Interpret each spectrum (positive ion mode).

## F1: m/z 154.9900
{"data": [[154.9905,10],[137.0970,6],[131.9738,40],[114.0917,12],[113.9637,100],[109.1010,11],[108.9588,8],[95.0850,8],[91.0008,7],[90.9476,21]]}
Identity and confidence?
Probably not a sample metabolite as such: iron adduct ion, FeC4H7N2O+. Estimated probability 0.92. Retention time: 7.5 min.

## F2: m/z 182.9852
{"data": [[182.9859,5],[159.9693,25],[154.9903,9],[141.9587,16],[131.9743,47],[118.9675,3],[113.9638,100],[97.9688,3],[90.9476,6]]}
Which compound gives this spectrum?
Reads as inorganic or metal-containing ion. Estimated probability 0.80. Retention time: 7.5 min.

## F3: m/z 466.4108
{"data": [[449.3842,29,"C25H53O6+ (loss of NH3)"],[382.8527,4],[299.2939,6],[262.9215,5],[239.1489,21,"C10H23O6+"],[177.1122,10],[133.0861,60],[89.0598,100],[85.1012,16,"C6H13+"],[83.0858,8,"C6H11+"]]}
What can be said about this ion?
Tentatively CCCCCCCCCCCCCCCOCCOCCOCCOCCOCCO or a related isomer (C25H52O6, [M+NH4]+). Estimated probability 0.52. Retention time: 7.5 min.
Chance of each structure for C25H52O6 [M+NH4]+: CCCCCCCCCCCCCCCOCCOCCOCCOCCOCCO (52%); something else (48%)

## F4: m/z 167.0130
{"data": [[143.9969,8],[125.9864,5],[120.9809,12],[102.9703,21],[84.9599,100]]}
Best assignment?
Reads as inorganic or metal-containing ion. Estimated probability 0.80. Retention time: 7.5 min.

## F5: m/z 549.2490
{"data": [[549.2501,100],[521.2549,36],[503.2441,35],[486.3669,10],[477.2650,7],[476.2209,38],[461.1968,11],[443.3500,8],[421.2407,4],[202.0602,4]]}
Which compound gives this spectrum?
Losses from the precursor: CO to 521.2549, CH2O2 to 503.2441. Tentative formulas, best first: C33H33N4O4+, score 0.10. Retention time: 7.7 min.

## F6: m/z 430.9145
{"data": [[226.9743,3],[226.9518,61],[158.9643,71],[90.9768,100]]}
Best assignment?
Probably not a sample metabolite as such: salt cluster ion, C6H6O12Na7+. Estimated probability 0.84. Retention time: 7.7 min.

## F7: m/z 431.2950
{"data": [[203.1433,38,"C14H19O+"],[157.1014,15,"C12H13+"],[145.1013,16,"C11H13+"],[133.0649,100,"C9H9O+"],[121.1012,14,"C9H13+"],[119.0856,25,"C9H11+"],[107.0856,16,"C8H11+"],[105.0700,15,"C8H9+"],[93.0700,14,"C7H9+"],[90.9767,15]]}
Identity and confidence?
C30H39O2+; most likely C30H38O2 as [M+H]+. No structure assigned. Estimated probability 0.79. Retention time: 7.8 min.
Chance of each structure for C30H38O2 [M+H]+: CC(C=O)=CC=CC(C)=CC=CC=C(C)C=CC=C(C)C=CC1=C(C)C(=O)CCC1(C)C (in silico) (14%); something else (86%)

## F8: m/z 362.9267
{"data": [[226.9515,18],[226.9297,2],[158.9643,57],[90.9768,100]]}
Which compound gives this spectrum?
Reads as inorganic or metal-containing ion. Estimated probability 0.80. Retention time: 7.9 min.

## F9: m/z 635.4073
{"data": [[348.2079,43,"C24H28O2+•"],[347.1991,77,"C22H28NaO2+"],[333.1822,24,"C21H26NaO2+"],[310.1905,53,"C19H27NaO2+•"],[295.1673,100,"C18H24NaO2+"],[268.1444,8],[239.1411,9,"C15H20NaO+"],[226.9515,13],[158.9639,7],[90.9769,6]]}
What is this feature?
Best ion formula, uncertain: C41H56NaO4+. Another ion of the same compound would help confirm this. Estimated probability 0.55. Retention time: 8.1 min.

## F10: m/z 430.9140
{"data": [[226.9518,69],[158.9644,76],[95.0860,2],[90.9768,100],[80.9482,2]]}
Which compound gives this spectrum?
Probably not a sample metabolite as such: salt cluster ion, C6H6O12Na7+. Estimated probability 0.84. Retention time: 8.2 min.

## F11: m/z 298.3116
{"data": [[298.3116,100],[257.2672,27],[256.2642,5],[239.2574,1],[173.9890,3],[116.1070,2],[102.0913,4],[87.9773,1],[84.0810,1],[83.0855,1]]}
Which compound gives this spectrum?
C19H40NO+; most likely C19H39NO as [M+H]+. No structure assigned. Retention time: 8.2 min.

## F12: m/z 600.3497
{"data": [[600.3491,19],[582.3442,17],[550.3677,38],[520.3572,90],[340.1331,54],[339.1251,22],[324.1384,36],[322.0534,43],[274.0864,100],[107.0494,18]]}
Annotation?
Fragments with one fitting formula: 107.0494 C7H7O+. Retention time: 8.4 min.

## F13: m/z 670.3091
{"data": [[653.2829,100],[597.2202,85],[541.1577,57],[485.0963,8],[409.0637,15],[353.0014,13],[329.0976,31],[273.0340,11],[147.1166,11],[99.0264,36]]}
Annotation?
Losses from the precursor: NH3 to 653.2829. Fragments with one fitting formula: 147.1166 C11H15+. Retention time: 8.4 min.

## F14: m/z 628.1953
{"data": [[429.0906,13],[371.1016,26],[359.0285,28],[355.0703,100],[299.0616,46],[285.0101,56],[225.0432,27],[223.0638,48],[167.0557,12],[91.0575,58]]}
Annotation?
Reads as siloxane background ion. Estimated probability 0.95. Retention time: 8.7 min.

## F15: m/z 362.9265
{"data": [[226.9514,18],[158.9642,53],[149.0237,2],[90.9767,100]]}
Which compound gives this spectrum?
Probably not a sample metabolite as such: salt cluster ion, C5H5O10Na6+. Estimated probability 0.94. Retention time: 8.7 min.

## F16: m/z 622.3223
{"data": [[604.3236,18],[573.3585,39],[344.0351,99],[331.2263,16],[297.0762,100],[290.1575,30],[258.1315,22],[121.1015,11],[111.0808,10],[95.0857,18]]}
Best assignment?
Fragments with one fitting formula: 121.1015 C9H13+, 111.0808 C7H11O+, 95.0857 C7H11+. Retention time: 8.8 min.

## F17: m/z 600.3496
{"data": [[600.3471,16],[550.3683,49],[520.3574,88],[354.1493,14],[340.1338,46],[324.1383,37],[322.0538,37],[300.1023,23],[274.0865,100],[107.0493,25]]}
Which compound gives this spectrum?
Fragments with one fitting formula: 107.0493 C7H7O+. Tentative formulas, best first: C31H55NO6PS+, score 0.09. Retention time: 9.0 min.

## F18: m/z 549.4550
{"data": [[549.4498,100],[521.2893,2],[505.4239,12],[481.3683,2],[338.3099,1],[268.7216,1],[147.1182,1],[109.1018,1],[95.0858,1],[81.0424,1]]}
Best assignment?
Fragments with one fitting formula: 109.1018 C8H13+, 95.0858 C7H11+. Retention time: 9.0 min.

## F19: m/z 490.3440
{"data": [[473.3180,35,"C29H46O3P+ (loss of NH3)"],[417.2555,48,"C25H38O3P+ (loss of C4H11N)"],[361.1929,100,"C21H30O3P+ (loss of C8H19N)"],[305.1303,36,"C17H22O3P+ (loss of C12H27N)"],[249.0676,13,"C13H14O3P+"]]}
What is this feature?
Best ion formula, uncertain: C29H49NO3P+. Estimated probability 0.78. Retention time: 9.1 min.
Chance of each structure for C29H45O3P [M+NH4]+: bis(2,4-ditert-butylphenyl) methyl phosphite, COP(Oc1ccc(C(C)(C)C)cc1C(C)(C)C)Oc1ccc(C(C)(C)C)cc1C(C)(C)C (30%); CC(C)(C)c1ccc(OP(C)(=O)Oc2ccc(C(C)(C)C)cc2C(C)(C)C)c(C(C)(C)C)c1 (11%); something else (59%)

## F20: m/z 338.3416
{"data": [[338.3419,100,"C22H44NO+ precursor"],[321.3154,40,"C22H41O+ (loss of NH3)"],[303.3049,32,"C22H39+ (loss of H2O + NH3)"],[135.1168,29,"C10H15+"],[111.1169,26,"C8H15+"],[109.1012,25,"C8H13+"],[97.1013,56,"C7H13+"],[95.0856,36,"C7H11+"],[83.0857,54,"C6H11+"],[81.0701,31,"C6H9+"]]}
What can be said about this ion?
C22H44NO+; most likely C22H43NO as [M+H]+. No structure assigned. Class: Fatty Acyls. Estimated probability 0.98. Retention time: 9.1 min.

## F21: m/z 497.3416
{"data": [[203.1433,35,"C14H19O+"],[185.1328,12,"C14H17+"],[157.1013,20,"C12H13+"],[145.1014,18,"C11H13+"],[143.0857,14,"C11H11+"],[133.1011,13,"C10H13+"],[133.0649,100,"C9H9O+"],[119.0857,26,"C9H11+"],[107.0855,12,"C8H11+"],[105.0700,15,"C8H9+"]]}
Identity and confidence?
Tentatively CC(C=O)=CC=CC(C)=CC=CC(C)=CC=CC=C(C)C=CC=C(C)C=CC1=C(C)C(=O)CCC1(C)C or a related isomer (C35H44O2, [M+H]+). Estimated probability 0.52. Retention time: 9.1 min.
Chance of each structure: CC(C=O)=CC=CC(C)=CC=CC(C)=CC=CC=C(C)C=CC=C(C)C=CC1=C(C)C(=O)CCC1(C)C as [M+H]+ (26%); CC(C=CC=C(C)C=CC(=O)C(C)(C)O)=CC=CC=C(C)C=CC=C(C)C=CC1=C(C)C(=O)CCC1(C)C as [M+H-H2O]+ (5%); CC(=O)C=CC=CC(C)=CC=CC(C)=CC=CC=C(C)C=CC=C(C)C=CC1=C(C)C(=O)CCC1(C)C as [M+H]+ (in silico) (5%); something else (64%)

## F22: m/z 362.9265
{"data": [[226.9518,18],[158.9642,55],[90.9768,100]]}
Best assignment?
Reads as inorganic or metal-containing ion. Estimated probability 0.80. Retention time: 9.1 min.

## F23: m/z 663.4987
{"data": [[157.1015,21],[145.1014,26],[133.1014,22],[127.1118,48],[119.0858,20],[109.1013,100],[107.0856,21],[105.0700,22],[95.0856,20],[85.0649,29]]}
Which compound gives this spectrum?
Tentative formulas, best first: C43H67O5+, score 0.70; C36H72O8P+, score 0.10; C35H71N2O7S+, score 0.09. Assuming C43H67O5+: fragments: 157.1015 C12H13+, 145.1014 C11H13+, 133.1014 C10H13+, 127.1118 C8H15O+, 119.0858 C9H11+, 109.1013 C8H13+, 107.0856 C8H11+, 105.0700 C8H9+, 95.0856 C7H11+, 85.0649 C5H9O+. Retention time: 9.3 min.

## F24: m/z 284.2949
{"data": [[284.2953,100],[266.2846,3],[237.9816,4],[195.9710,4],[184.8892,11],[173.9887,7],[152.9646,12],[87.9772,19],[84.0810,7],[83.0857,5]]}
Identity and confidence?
C18H38NO+; most likely C18H37NO as [M+H]+. No structure assigned. Retention time: 9.3 min.

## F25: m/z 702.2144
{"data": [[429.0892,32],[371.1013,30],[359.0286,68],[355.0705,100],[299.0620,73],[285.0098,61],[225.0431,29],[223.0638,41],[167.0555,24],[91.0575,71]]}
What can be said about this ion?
Reads as siloxane background ion. Estimated probability 0.95. Retention time: 9.6 min.

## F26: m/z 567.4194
{"data": [[203.1431,51,"C14H19O+"],[171.1168,23,"C13H15+"],[157.1013,29,"C12H13+"],[147.1167,23,"C11H15+"],[145.1015,28,"C11H13+"],[133.1013,27,"C10H13+"],[133.0649,100,"C9H9O+"],[119.0855,43,"C9H11+"],[105.0699,22,"C8H9+"],[93.0700,22,"C7H9+"]]}
Which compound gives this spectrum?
Tentatively 4'-hydroxyechinenone, CC(C=CC=C(C)C=CC1=C(C)C(=O)CCC1(C)C)=CC=CC=C(C)C=CC=C(C)C=CC1=C(C)C(O)CCC1(C)C or a related isomer (C40H54O2, [M+H]+). Estimated probability 0.51. Retention time: 9.6 min.
Chance of each structure for C40H54O2 [M+H]+: 3'-Hydroxyechinenone, CC(C=CC=C(C)C=CC1=C(C)CC(O)CC1(C)C)=CC=CC=C(C)C=CC=C(C)C=CC1=C(C)C(=O)CCC1(C)C (17%); 4'-hydroxyechinenone, CC(C=CC=C(C)C=CC1=C(C)C(=O)CCC1(C)C)=CC=CC=C(C)C=CC=C(C)C=CC1=C(C)C(O)CCC1(C)C (10%); CC(C=CC=C(C)C=CC1=C(C)C(=O)CCC1(C)C)=CC=CC=C(C)C=CC=C(C)C=CC1=C(C)CCC(O)C1(C)C (4%); something else (69%)

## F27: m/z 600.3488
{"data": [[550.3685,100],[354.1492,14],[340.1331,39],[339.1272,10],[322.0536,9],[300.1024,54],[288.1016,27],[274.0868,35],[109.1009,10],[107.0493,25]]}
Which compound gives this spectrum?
Fragments with one fitting formula: 109.1009 C8H13+, 107.0493 C7H7O+. Retention time: 9.6 min.

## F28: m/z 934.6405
{"data": [[637.3035,21,"C36H45O10+"],[581.2394,28,"C32H37O10+"],[563.2288,26],[527.3004,78,"C31H43O7+"],[471.2378,71,"C27H35O7+"],[415.1754,100,"C23H27O7+"],[219.1747,49,"C15H23O+"],[163.1118,42,"C11H15O+"],[107.0493,23,"C7H7O+ hydroxybenzyl"],[83.0494,20,"C5H7O+"]]}
Which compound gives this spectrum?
Likely CC(C)(C)c1cc(CCC(=O)OCC(CO)(COC(=O)CCc2cc(C(C)(C)C)c(O)c(C(C)(C)C)c2)COC(=O)CCc2cc(C(C)(C)C)c(O)c(C(C)(C)C)c2)cc(C(C)(C)C)c1O (C56H84O10, [M+NH4]+). Estimated probability 0.74. Retention time: 9.7 min.
Chance of each structure for C56H84O10 [M+NH4]+: CC(C)(C)c1cc(CCC(=O)OCC(CO)(COC(=O)CCc2cc(C(C)(C)C)c(O)c(C(C)(C)C)c2)COC(=O)CCc2cc(C(C)(C)C)c(O)c(C(C)(C)C)c2)cc(C(C)(C)C)c1O (74%); something else (26%)

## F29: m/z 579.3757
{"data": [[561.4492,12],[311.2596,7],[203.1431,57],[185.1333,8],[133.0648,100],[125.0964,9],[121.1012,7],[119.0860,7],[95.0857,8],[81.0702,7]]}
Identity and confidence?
Fragments with one fitting formula: 125.0964 C8H13O+, 121.1012 C9H13+, 119.0860 C9H11+, 95.0857 C7H11+, 81.0702 C6H9+. Tentative formulas, best first: C29H55O11+, score 0.22. Retention time: 10.0 min.

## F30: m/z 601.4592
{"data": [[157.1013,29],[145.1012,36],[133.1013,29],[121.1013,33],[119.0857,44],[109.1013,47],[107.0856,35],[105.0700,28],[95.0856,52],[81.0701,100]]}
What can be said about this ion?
Tentative formulas, best first: C34H66O6P+, score 0.53; C36H61N2O5+, score 0.25. Top candidate: [M+H]+ of C34H65O6P. Assuming C34H66O6P+: peaks explained: 157.1013 C12H13+, 145.1012 C11H13+, 133.1013 C10H13+, 121.1013 C9H13+, 119.0857 C9H11+, 109.1013 C8H13+, 107.0856 C8H11+, 105.0700 C8H9+, 95.0856 C7H11+, 81.0701 C6H9+. Retention time: 10.1 min.

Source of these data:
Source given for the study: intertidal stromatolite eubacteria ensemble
Acquired on: Q Exactive
Preparation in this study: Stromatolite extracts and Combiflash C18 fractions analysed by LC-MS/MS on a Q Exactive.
This injection: setting: intertidal pool
Data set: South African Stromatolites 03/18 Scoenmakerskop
